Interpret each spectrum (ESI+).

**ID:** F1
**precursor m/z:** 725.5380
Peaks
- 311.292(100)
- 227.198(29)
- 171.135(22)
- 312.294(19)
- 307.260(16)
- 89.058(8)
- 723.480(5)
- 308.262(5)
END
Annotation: Ion formula probably C38H77O12+. This ion alone may not settle the call. (p = 0.55). Observed at 8.9 min.
Annotated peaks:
  311.292 C20H39O2+
  307.260 C20H35O2+
  227.198 C14H27O2+
  89.058 C4H9O2+

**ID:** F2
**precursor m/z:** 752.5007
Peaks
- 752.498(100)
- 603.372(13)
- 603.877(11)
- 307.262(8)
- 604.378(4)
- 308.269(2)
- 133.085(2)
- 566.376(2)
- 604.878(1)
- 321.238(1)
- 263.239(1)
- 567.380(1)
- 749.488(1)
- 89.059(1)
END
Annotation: Small ions: 133.085 C6H13O3+, 89.059 C4H9O2+. Observed at 9.5 min.

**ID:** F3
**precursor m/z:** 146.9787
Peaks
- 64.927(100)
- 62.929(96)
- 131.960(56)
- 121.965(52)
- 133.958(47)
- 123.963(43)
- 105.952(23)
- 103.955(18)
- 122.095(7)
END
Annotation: Reads as inorganic or metal-containing ion. (p = 0.80). Observed at 12.1 min.

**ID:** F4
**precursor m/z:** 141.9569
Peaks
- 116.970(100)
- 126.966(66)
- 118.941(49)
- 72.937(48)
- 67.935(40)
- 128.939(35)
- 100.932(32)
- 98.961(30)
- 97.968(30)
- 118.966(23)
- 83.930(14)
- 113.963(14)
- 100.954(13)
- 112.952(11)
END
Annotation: Reads as inorganic or metal-containing ion. (p = 0.80). Observed at 12.3 min.

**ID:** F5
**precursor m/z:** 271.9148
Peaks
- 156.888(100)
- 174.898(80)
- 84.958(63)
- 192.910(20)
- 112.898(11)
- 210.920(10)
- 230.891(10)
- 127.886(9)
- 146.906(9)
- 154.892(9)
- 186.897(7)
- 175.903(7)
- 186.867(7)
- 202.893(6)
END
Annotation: Reads as inorganic or metal-containing ion. (p = 0.80). Observed at 12.4 min.

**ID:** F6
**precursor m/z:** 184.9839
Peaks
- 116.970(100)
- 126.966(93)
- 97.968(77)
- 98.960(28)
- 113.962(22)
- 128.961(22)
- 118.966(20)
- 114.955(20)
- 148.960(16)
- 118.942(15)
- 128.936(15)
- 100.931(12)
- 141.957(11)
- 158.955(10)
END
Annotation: Reads as inorganic or metal-containing ion. (p = 0.80). Observed at 12.3 min.

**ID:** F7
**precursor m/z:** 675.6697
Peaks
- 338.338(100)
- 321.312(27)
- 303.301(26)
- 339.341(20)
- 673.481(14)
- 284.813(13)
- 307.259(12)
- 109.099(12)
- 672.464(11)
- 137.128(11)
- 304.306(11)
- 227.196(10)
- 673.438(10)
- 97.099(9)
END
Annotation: The ion at 338.338 would be the monomer if this is a proton-bound dimer. Observed at 9.3 min.

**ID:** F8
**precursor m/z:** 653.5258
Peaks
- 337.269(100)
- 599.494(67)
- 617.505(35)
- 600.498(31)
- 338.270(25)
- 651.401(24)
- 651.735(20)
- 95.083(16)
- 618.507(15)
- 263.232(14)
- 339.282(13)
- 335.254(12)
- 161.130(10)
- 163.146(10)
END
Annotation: Small ions: 161.130 C12H17+. Observed at 9.2 min.

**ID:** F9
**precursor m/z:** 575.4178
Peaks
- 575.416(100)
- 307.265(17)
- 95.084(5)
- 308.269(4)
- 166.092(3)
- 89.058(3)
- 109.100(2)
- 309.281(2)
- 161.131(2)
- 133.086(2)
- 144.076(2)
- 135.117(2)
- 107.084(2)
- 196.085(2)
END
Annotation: Small ions: 161.131 C12H17+, 109.100 C8H13+, 107.084 C8H11+, 95.084 C7H11+. Observed at 7.9 min.

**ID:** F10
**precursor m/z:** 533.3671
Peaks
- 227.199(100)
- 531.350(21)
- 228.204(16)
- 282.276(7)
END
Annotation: Ion C28H53O9+, likely [M+H]+ of C28H52O9; structure open. (p = 0.72). Observed at 9.6 min.
Annotated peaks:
  227.199 C14H27O2+
Candidates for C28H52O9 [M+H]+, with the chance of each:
  C=C(C)C(=O)OCCOCCOCCOCCOCCOCCOC(=O)CCCCCCCCCCC (13%)
  other (87%)

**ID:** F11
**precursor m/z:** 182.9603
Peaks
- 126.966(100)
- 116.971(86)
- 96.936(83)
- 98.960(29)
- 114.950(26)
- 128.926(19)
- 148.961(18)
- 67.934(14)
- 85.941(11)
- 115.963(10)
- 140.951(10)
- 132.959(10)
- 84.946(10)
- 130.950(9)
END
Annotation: Reads as inorganic or metal-containing ion. (p = 0.80). Observed at 12.2 min.

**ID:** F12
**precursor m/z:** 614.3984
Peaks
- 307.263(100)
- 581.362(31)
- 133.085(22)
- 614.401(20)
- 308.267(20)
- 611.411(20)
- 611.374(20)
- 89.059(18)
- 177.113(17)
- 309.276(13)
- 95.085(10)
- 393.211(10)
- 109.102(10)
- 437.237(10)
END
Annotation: Small ions: 133.085 C6H13O3+, 95.085 C7H11+, 89.059 C4H9O2+. Often a marker: 133.085 (polyethylene glycol unit), 89.059 (polyethylene glycol unit); isomers are possible. Observed at 7.9 min.

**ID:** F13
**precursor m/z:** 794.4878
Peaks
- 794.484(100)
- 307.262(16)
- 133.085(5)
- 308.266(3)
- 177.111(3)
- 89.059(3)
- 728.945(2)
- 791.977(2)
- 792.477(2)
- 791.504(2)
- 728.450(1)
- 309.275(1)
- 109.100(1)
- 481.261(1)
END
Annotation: Small ions: 133.085 C6H13O3+, 89.059 C4H9O2+. Often a marker: 133.085 (polyethylene glycol unit), 89.059 (polyethylene glycol unit); isomers are possible. Observed at 7.6 min.

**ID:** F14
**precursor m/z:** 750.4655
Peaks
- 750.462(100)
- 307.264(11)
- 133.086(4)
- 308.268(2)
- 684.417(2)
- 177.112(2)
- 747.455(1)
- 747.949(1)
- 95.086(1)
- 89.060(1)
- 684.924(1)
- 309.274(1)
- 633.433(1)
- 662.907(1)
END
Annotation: Unassigned. Observed at 7.6 min.

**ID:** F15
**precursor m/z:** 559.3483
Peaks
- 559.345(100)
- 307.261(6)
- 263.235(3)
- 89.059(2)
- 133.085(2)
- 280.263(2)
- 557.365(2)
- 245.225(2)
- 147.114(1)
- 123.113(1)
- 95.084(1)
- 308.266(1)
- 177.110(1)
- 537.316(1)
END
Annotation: Small ions: 133.085 C6H13O3+, 95.084 C7H11+, 89.059 C4H9O2+. Often a marker: 133.085 (polyethylene glycol unit), 89.059 (polyethylene glycol unit); isomers are possible. Observed at 7.6 min.

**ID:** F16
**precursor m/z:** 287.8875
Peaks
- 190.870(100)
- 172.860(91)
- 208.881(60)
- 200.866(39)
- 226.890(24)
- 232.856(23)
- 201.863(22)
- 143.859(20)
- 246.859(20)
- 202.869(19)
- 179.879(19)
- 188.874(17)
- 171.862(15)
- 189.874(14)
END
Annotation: Reads as inorganic or metal-containing ion. (p = 0.80). Observed at 12.4 min.

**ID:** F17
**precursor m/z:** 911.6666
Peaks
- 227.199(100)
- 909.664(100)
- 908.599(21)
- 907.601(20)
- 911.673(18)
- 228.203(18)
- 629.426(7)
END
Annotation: Ion formula probably C48H95O15+. This ion alone may not settle the call. Observed at 9.7 min.

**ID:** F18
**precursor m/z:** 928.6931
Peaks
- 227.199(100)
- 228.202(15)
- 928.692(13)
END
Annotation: Ion C48H98NO15+, likely [M+NH4]+ of C48H94O15; structure open. (p = 0.71). Observed at 9.7 min.
Annotated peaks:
  928.692 C48H98NO15+ precursor
  227.199 C14H27O2+
Candidates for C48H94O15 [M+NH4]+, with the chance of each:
  CCCCCCCCCCCC(=O)OCCOCCOCCOCCOCCOCCOCCOCCOCCOCCOCCOCCOC(=O)CCCCCCCCCCC (41%)
  other (59%)

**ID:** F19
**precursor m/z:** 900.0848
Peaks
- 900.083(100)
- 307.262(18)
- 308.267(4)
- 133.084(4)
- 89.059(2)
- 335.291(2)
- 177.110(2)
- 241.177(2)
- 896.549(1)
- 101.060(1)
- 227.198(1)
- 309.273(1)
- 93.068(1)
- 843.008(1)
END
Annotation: Small ions: 89.059 C4H9O2+. Observed at 8.6 min.

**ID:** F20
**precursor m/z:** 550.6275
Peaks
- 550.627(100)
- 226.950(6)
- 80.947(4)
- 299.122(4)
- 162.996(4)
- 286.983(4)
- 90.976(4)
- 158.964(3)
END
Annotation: Reads as inorganic or metal-containing ion. (p = 0.80). Observed at 11.6 min.

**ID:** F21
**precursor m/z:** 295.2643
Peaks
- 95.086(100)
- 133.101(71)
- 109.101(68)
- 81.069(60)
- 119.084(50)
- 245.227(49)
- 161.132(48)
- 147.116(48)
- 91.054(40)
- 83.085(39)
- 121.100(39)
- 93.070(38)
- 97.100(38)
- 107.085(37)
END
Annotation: Ion C19H35O2+, likely [M+H]+ of C19H34O2; structure open. (p = 0.84). Observed at 7.8 min.
Annotated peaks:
  161.132 C12H17+ (C7H18O2 lost)
  147.116 C11H15+ (C8H20O2 lost)
  133.101 C10H13+ (C9H22O2 lost)
  121.100 C9H13+ (C10H22O2 lost)
  119.084 C9H11+ (C10H24O2 lost)
  107.085 C8H11+ (C11H24O2 lost)
  97.100 C7H13+ (C12H22O2 lost)
  95.086 C7H11+
  91.054 C7H7+
  83.085 C6H11+
  81.069 C6H9+

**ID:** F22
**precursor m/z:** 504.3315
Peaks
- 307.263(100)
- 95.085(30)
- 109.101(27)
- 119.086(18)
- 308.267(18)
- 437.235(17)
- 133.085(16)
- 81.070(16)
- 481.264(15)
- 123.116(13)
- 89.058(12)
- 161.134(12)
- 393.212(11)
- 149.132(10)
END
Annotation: Small ions: 133.085 C6H13O3+, 123.116 C9H15+, 109.101 C8H13+, 95.085 C7H11+, 89.058 C4H9O2+. Often a marker: 133.085 (polyethylene glycol unit); isomers are possible. Observed at 8.0 min.

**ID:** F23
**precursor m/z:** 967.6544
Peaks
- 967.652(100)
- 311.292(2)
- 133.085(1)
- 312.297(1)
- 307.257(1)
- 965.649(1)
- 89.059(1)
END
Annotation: Small ions: 133.085 C6H13O3+, 89.059 C4H9O2+. Often a marker: 133.085 (polyethylene glycol unit), 89.059 (polyethylene glycol unit); isomers are possible. Observed at 8.8 min.

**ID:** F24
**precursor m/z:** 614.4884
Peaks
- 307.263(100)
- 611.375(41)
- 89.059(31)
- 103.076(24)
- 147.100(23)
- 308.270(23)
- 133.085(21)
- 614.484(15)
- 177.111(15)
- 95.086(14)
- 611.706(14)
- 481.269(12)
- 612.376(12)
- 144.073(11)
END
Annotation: Small ions: 147.100 C7H15O3+, 133.085 C6H13O3+, 89.059 C4H9O2+. Often a marker: 133.085 (polyethylene glycol unit), 89.059 (polyethylene glycol unit); isomers are possible. Observed at 7.9 min.

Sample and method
Source given for the study: Marine Sediment
Instrument: impact
Material: marine reef sediment
Extract: 50% methanol
Method: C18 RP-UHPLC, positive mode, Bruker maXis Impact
Data set: SEED Sediment Samples Dec 2018
Repository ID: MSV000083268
